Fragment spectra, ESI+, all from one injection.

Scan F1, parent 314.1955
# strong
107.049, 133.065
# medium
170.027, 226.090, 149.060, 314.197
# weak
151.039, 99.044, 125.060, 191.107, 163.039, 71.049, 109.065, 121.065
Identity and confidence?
Tentative composition C16H28NO5+. RT 139 s.
Annotated peaks: 314.197 C16H28NO5+ (precursor); 163.039 C9H7O3+; 151.039 C8H7O3+; 149.060 C9H9O2+; 133.065 C9H9O+; 125.060 C7H9O2+; 121.065 C8H9O+; 109.065 C7H9O+; 107.049 C7H7O+; 99.044 C5H7O2+; 71.049 C4H7O+

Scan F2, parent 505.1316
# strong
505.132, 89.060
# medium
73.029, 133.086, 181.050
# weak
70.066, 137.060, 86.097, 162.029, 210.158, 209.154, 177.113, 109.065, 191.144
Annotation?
By mass alone: 133.086 C6H13O3+, 109.065 C7H9O+, 89.060 C4H9O2+, 86.097 C5H12N+, 73.029 C3H5O2+, 70.066 C4H8N+. Possible markers: 133.086 (polyethylene glycol unit), 89.060 (polyethylene glycol unit), 70.066 (proline immonium). RT 130 s.

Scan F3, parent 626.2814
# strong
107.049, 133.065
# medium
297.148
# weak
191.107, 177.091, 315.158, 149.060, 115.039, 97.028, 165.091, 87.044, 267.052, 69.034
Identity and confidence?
[M+NH4]+ of C30H40O13; a weak lead is O=C(CCc1ccc(O)cc1)CC(CCc1ccc(O)cc1)OC1OCC(O)C(OC2OC(CO)C(O)C(O)C2O)C1O or something close to it. Likely class: Diarylheptanoids. RT 140 s.
Ranked candidates for C30H40O13 [M+NH4]+: O=C(CCc1ccc(O)cc1)CC(CCc1ccc(O)cc1)OC1OC(CO)C(O)C(O)C1OC1OCC(O)(CO)C1O 0.05; O=C(CCc1ccc(O)cc1)CC(CCc1ccc(O)cc1)OC1OC(COC2OC(CO)C(O)C2O)C(O)C(O)C1O 0.04; O=C(CCc1ccc(O)cc1)CC(CCc1ccc(O)cc1)OC1OC(COC2OCC(O)(CO)C2O)C(O)C(O)C1O 0.04; O=C(CCc1ccc(O)cc1)CC(CCc1ccc(O)cc1)OC1OCC(O)C(OC2OC(CO)C(O)C(O)C2O)C1O 0.03; something else 0.84
Annotated peaks: 315.158 C19H23O4+; 297.148 C19H21O3+; 191.107 C12H15O2+; 177.091 C11H13O2+; 165.091 C10H13O2+; 149.060 C9H9O2+; 133.065 C9H9O+; 115.039 C5H7O3+; 107.049 C7H7O+; 97.028 C5H5O2+; 87.044 C4H7O2+; 69.034 C4H5O+

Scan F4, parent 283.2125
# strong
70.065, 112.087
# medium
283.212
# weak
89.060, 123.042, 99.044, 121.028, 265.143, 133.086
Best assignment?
By mass alone: 112.087 C5H10N3+, 70.065 C4H8N+. Possible markers: 70.065 (proline immonium). RT 126 s.

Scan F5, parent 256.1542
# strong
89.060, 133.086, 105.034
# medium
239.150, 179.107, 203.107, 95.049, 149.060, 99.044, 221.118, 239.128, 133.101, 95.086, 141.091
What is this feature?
Likely formula C13H18O4 ([M+NH4]+, ion C13H22NO4+). This scan alone may not settle the call. RT 148 s.
Annotated peaks: 239.128 C13H19O4+ (loss of NH3); 221.118 C13H17O3+ (loss of H2O + NH3); 203.107 C13H15O2+ (loss of 2 H2O + NH3); 179.107 C11H15O2+ (loss of C2H7NO2); 141.091 C8H13O2+; 133.101 C10H13+; 133.086 C6H13O3+; 105.034 C7H5O+; 99.044 C5H7O2+; 95.086 C7H11+; 95.049 C6H7O+; 89.060 C4H9O2+

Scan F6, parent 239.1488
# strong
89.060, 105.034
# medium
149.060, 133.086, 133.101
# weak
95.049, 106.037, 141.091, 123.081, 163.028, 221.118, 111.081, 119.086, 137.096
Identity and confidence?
Tentative composition C10H23O6+. RT 149 s.
Ranked candidates for C10H22O6 [M+H]+: pentaethylene glycol, OCCOCCOCCOCCOCCO 0.43; something else 0.57
Annotated peaks: 141.091 C8H13O2+ (loss of C2H10O4); 137.096 C9H13O+; 133.086 C6H13O3+; 123.081 C8H11O+; 119.086 C9H11+; 111.081 C7H11O+; 105.034 C7H5O+; 95.049 C6H7O+; 89.060 C4H9O2+

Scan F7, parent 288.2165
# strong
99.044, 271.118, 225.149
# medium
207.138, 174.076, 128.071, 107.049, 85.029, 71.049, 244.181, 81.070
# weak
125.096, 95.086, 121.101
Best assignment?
Tentative composition C15H30NO4+. RT 143 s.
Annotated peaks: 225.149 C13H21O3+ (loss of C2H9NO); 207.138 C13H19O2+ (loss of C2H11NO2); 174.076 C7H12NO4+; 125.096 C8H13O+; 121.101 C9H13+; 107.049 C7H7O+; 99.044 C5H7O2+; 95.086 C7H11+; 85.029 C4H5O2+; 81.070 C6H9+; 71.049 C4H7O+

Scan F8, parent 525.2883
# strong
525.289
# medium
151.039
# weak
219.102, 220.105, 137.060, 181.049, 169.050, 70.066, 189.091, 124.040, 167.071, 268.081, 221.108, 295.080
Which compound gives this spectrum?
By mass alone: 124.040 C6H6NO2+, 70.066 C4H8N+. RT 123 s.

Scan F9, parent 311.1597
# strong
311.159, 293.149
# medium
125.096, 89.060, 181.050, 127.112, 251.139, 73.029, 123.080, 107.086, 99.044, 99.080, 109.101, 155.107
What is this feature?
Tentative composition C15H23N2O5+. This scan alone may not settle the call. RT 126 s.
Annotated peaks: 311.159 C15H23N2O5+ (precursor); 293.149 C15H21N2O4+ (loss of H2O); 251.139 C13H19N2O3+ (loss of C2H4O2); 181.050 C9H9O4+; 155.107 C9H15O2+; 127.112 C8H15O+; 125.096 C8H13O+; 123.080 C8H11O+; 109.101 C8H13+; 107.086 C8H11+; 99.080 C6H11O+; 99.044 C5H7O2+; 89.060 C4H9O2+; 73.029 C3H5O2+

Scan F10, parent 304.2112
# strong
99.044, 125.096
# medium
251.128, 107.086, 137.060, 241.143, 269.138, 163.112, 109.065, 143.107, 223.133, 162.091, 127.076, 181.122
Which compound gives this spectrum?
Probably CAR 8:0;O, C15H29NO5, as [M+H]+. This scan alone may not settle the call. RT 124 s.
Annotated peaks: 241.143 C13H21O4+ (loss of C2H9NO); 223.133 C13H19O3+ (loss of C2H11NO2); 163.112 C11H15O+; 162.091 C10H12NO+; 143.107 C8H15O2+; 137.060 C8H9O2+; 127.076 C7H11O2+; 125.096 C8H13O+; 109.065 C7H9O+; 107.086 C8H11+; 99.044 C5H7O2+

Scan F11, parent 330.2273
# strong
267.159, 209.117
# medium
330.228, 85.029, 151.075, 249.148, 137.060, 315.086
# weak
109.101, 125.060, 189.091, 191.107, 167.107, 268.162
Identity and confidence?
Likely formula C17H28O5 ([M+NH4]+, ion C17H32NO5+). RT 139 s.
Ranked candidates for C17H28O5 [M+NH4]+: Arteether, CCOC1OC2OC3(C)CCC4C(C)CCC(C1C)C24OO3 0.22; something else 0.78
Annotated peaks: 330.228 C17H32NO5+ (precursor); 267.159 C15H23O4+ (loss of C2H9NO); 249.148 C15H21O3+ (loss of C2H11NO2); 167.107 C10H15O2+; 151.075 C9H11O2+; 137.060 C8H9O2+; 125.060 C7H9O2+; 109.101 C8H13+; 85.029 C4H5O2+

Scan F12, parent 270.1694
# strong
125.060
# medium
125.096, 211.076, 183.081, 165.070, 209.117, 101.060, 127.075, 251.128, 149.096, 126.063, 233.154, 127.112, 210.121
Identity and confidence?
Likely formula C14H20O4 ([M+NH4]+, ion C14H24NO4+). This scan alone may not settle the call. RT 139 s.
Annotated peaks: 209.117 C12H17O3+ (loss of C2H7NO); 149.096 C10H13O+; 127.112 C8H15O+; 127.075 C7H11O2+; 125.096 C8H13O+; 125.060 C7H9O2+; 101.060 C5H9O2+

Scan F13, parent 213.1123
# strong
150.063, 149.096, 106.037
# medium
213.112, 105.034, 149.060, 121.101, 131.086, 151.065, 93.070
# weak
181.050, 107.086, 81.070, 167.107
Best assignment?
The ion is C11H17O4+. Possibly formed in the source. RT 147 s.
Annotated peaks: 213.112 C11H17O4+ (precursor); 167.107 C10H15O2+ (loss of CH2O2); 149.096 C10H13O+ (loss of CH2O2 + H2O); 149.060 C9H9O2+ (loss of C2H8O2); 131.086 C10H11+ (loss of CH6O4); 121.101 C9H13+ (loss of C2H4O4); 107.086 C8H11+; 105.034 C7H5O+; 93.070 C7H9+; 81.070 C6H9+

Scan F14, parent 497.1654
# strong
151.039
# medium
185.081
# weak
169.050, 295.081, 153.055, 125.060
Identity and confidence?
[M+H]+ of C23H28O12; a weak lead is COc1cc(C(=O)OCC2OC(Oc3cc(OC)c(OC)c(OC)c3)C(O)C(O)C2O)ccc1O or something close to it. Likely class: Tannins. RT 147 s.
Ranked candidates for C23H28O12 [M+H]+: COc1cc(C(=O)OCC2OC(Oc3cc(OC)c(OC)c(OC)c3)C(O)C(O)C2O)ccc1O 0.53; something else 0.47
Annotated peaks: 295.081 C14H15O7+; 185.081 C9H13O4+; 169.050 C8H9O4+; 153.055 C8H9O3+; 151.039 C8H7O3+; 125.060 C7H9O2+

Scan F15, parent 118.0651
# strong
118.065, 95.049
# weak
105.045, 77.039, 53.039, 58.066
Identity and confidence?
Tentative composition C8H8N+. RT 148 s.

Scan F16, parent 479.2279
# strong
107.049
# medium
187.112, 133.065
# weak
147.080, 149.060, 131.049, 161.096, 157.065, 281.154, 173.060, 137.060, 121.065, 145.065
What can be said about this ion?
[M+H]+ of C25H34O9; a weak lead is OCC1OC(OC(CCc2ccc(O)cc2)CC(O)CCc2ccc(O)cc2)C(O)C(O)C1O or something close to it. RT 141 s.
Ranked candidates for C25H34O9 [M+H]+: OCC1OC(OC(CCc2ccc(O)cc2)CC(O)CCc2ccc(O)cc2)C(O)C(O)C1O 0.58; OCC1OC(OC(CCCCc2ccc(O)c(O)c2)CCc2ccc(O)cc2)C(O)C(O)C1O 0.05; something else 0.37
Annotated peaks: 281.154 C19H21O2+; 187.112 C13H15O+; 173.060 C11H9O2+; 161.096 C11H13O+; 157.065 C11H9O+; 149.060 C9H9O2+; 147.080 C10H11O+; 145.065 C10H9O+; 137.060 C8H9O2+; 133.065 C9H9O+; 131.049 C9H7O+; 121.065 C8H9O+; 107.049 C7H7O+

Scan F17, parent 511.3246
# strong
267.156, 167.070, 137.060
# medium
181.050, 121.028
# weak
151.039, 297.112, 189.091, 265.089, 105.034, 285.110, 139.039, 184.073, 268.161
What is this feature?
The ion is C26H48NaO8+. This scan alone may not settle the call. RT 135 s.
Annotated peaks: 267.156 C13H24NaO4+; 265.089 C8H18NaO8+; 189.091 C12H13O2+; 181.050 C9H9O4+; 167.070 C9H11O3+; 151.039 C8H7O3+; 139.039 C7H7O3+; 137.060 C8H9O2+; 121.028 C7H5O2+; 105.034 C7H5O+

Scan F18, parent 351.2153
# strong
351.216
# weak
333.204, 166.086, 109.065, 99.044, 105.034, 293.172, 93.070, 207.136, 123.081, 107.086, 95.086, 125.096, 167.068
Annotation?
The ion is C20H31O5+. This scan alone may not settle the call. RT 149 s.
Annotated peaks: 351.216 C20H31O5+ (precursor); 125.096 C8H13O+; 123.081 C8H11O+; 109.065 C7H9O+; 107.086 C8H11+; 105.034 C7H5O+; 99.044 C5H7O2+; 95.086 C7H11+; 93.070 C7H9+

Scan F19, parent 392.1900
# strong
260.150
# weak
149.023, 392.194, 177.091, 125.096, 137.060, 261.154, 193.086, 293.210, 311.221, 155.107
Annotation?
Reads as magnesium adduct ion (MgC16H33N2O5Cl+). RT 130 s.

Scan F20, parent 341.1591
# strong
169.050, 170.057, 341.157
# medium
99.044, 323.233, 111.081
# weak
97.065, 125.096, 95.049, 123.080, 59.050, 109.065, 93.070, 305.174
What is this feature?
Ranked ion formulas (unconfirmed): C17H25O7+ (91% of fragment height). The first would be C17H24O7 as [M+H]+. If C17H25O7+: fragments: 169.050 C8H9O4+, 125.096 C8H13O+, 123.080 C8H11O+, 111.081 C7H11O+, 109.065 C7H9O+, 99.044 C5H7O2+, 97.065 C6H9O+, 95.049 C6H7O+, 93.070 C7H9+, 59.050 C3H7O+. RT 144 s.

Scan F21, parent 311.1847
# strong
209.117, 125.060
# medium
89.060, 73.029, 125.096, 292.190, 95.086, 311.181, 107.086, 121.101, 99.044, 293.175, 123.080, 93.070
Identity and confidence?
Likely formula C17H26O5 ([M+H]+, ion C17H27O5+). RT 143 s.
Annotated peaks: 293.175 C17H25O4+ (loss of H2O); 209.117 C12H17O3+; 125.096 C8H13O+; 125.060 C7H9O2+; 123.080 C8H11O+; 121.101 C9H13+; 107.086 C8H11+; 99.044 C5H7O2+; 95.086 C7H11+; 93.070 C7H9+; 73.029 C3H5O2+

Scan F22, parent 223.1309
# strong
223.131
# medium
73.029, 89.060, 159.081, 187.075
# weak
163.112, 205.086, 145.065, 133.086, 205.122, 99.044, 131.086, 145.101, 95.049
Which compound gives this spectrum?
By mass alone: 163.112 C11H15O+, 133.086 C6H13O3+, 131.086 C10H11+, 99.044 C5H7O2+, 95.049 C6H7O+, 89.060 C4H9O2+, 73.029 C3H5O2+. Possible markers: 133.086 (polyethylene glycol unit), 89.060 (polyethylene glycol unit). RT 136 s.

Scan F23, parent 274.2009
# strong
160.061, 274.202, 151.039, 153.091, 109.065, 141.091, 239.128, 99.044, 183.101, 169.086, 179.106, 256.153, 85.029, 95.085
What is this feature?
Tentative composition C14H28NO4+. RT 129 s.
Annotated peaks: 274.202 C14H28NO4+ (precursor); 179.106 C11H15O2+ (loss of C3H13NO2); 160.061 C6H10NO4+; 141.091 C8H13O2+; 109.065 C7H9O+; 99.044 C5H7O2+; 95.085 C7H11+; 85.029 C4H5O2+

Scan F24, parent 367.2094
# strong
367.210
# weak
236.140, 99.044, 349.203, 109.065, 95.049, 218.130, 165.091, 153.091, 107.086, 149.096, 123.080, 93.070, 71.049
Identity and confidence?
Tentative composition C20H31O6+. This scan alone may not settle the call. RT 136 s.
Annotated peaks: 367.210 C20H31O6+ (precursor); 349.203 C20H29O5+ (loss of H2O); 236.140 C14H20O3+•; 218.130 C14H18O2+•; 165.091 C10H13O2+; 153.091 C9H13O2+; 149.096 C10H13O+; 123.080 C8H11O+; 109.065 C7H9O+; 107.086 C8H11+; 99.044 C5H7O2+; 95.049 C6H7O+; 93.070 C7H9+; 71.049 C4H7O+

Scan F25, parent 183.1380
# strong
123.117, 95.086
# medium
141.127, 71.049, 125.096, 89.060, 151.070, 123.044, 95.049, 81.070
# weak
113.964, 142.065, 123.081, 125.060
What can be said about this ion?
Likely formula C11H18O2 ([M+H]+, ion C11H19O2+). RT 134 s.
Ranked candidates for C11H18O2 [M+H]+: 6-(3-hexenyl)tetrahydro-2H-pyran-2-one, CCC=CCCC1CCCC(=O)O1 0.11; something else 0.89
Annotated peaks: 141.127 C9H17O+ (loss of C2H2O); 125.096 C8H13O+ (loss of C3H6O); 125.060 C7H9O2+ (loss of C4H10); 123.117 C9H15+ (loss of C2H4O2); 123.081 C8H11O+ (loss of C3H8O); 95.086 C7H11+ (loss of C4H8O2); 95.049 C6H7O+ (loss of C5H12O); 81.070 C6H9+; 71.049 C4H7O+

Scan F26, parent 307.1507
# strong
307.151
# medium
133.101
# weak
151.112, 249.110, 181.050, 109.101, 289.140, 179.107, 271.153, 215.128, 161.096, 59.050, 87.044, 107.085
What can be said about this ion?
Likely formula C15H24O5 ([M+Na]+, ion C15H24NaO5+). RT 131 s.
Annotated peaks: 307.151 C15H24NaO5+ (precursor); 289.140 C15H22NaO4+ (loss of H2O); 271.153 C14H23O5+ (loss of CHNa); 249.110 C12H18NaO4+ (loss of C3H6O); 215.128 C11H19O4+ (loss of C4H5NaO); 181.050 C9H9O4+; 179.107 C11H15O2+; 161.096 C11H13O+; 151.112 C10H15O+; 133.101 C10H13+; 109.101 C8H13+; 107.085 C8H11+; 87.044 C4H7O2+; 59.050 C3H7O+

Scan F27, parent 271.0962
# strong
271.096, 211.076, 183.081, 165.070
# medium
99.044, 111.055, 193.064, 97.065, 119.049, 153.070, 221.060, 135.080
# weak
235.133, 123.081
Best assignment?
Likely formula C16H14O4 ([M+H]+, ion C16H15O4+). Likely class: Stilbenes. RT 125 s.
Ranked candidates for C16H14O4 [M+H]+: COc1cc(C=Cc2ccc(O)c(C=O)c2)ccc1O 0.12; COc1cc(C=Cc2ccc(O)cc2)cc(C=O)c1O (in silico) 0.05; something else 0.83
Annotated peaks: 271.096 C16H15O4+ (precursor); 221.060 C15H9O2+ (loss of CH6O2); 211.076 C14H11O2+ (loss of C2H4O2); 193.064 C14H9O+ (loss of C2H6O3); 183.081 C13H11O+ (loss of C3H4O3); 165.070 C13H9+; 153.070 C12H9+; 135.080 C9H11O+; 123.081 C8H11O+; 119.049 C8H7O+; 99.044 C5H7O2+; 97.065 C6H9O+

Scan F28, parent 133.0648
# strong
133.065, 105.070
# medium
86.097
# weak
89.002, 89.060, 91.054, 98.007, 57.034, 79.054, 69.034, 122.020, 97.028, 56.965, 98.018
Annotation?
Losses from the precursor: CO to 105.070, C2H2O to 91.054. By mass alone: 105.070 C8H9+, 91.054 C7H7+, 86.097 C5H12N+, 79.054 C6H7+, 57.034 C3H5O+. Possible markers: 86.097 (leucine or isoleucine immonium). RT 144 s.

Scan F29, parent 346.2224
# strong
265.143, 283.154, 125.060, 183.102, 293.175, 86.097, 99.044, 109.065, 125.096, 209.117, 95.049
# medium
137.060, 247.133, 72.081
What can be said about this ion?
Tentative composition C17H32NO6+. This scan alone may not settle the call. RT 124 s.
Annotated peaks: 293.175 C17H25O4+ (loss of 2 H2O + NH3); 283.154 C15H23O5+ (loss of C2H9NO); 265.143 C15H21O4+ (loss of C2H11NO2); 247.133 C15H19O3+ (loss of C2H13NO3); 183.102 C10H15O3+; 137.060 C8H9O2+; 125.096 C8H13O+; 125.060 C7H9O2+; 109.065 C7H9O+; 99.044 C5H7O2+; 95.049 C6H7O+

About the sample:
Source given for the study: environmental samples
Acquired on: Q Exactive
Preparation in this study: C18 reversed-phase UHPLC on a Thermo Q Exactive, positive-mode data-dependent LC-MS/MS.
Sample metadata: method: C18 reversed-phase UHPLC, Q Exactive, positive mode
Title: EMP 500 Metabolomics
